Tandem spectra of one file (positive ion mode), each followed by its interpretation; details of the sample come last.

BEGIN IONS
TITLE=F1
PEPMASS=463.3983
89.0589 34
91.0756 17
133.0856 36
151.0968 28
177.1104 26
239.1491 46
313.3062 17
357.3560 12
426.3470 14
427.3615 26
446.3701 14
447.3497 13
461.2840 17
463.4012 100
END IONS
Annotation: Tentative composition C26H55O6+. This scan alone may not settle the call. It comes off at 501 s.

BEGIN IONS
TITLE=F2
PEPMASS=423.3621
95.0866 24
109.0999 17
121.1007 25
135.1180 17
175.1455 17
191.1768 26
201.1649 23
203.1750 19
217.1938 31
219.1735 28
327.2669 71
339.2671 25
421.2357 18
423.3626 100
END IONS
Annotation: Tentative composition C30H47O+. This scan alone may not settle the call. It comes off at 526 s.

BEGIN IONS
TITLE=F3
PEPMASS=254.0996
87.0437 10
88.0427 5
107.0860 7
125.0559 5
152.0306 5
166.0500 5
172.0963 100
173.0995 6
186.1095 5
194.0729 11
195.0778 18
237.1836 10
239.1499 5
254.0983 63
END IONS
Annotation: Ion C10H17NNaO5+, likely [M+Na]+ of C10H17NO5; structure open. Class: Carboxylic acids and derivatives. Another ion of the same compound would help confirm this. Confidence 0.89. It comes off at 541 s.

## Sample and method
Listed for the study as a whole: Homo sapiens, environmental samples
Acquired on: maXis
Preparation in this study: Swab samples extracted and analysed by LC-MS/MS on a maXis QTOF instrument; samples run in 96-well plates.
Material: house wall surface
Data set: Amazon skin and environmental samples
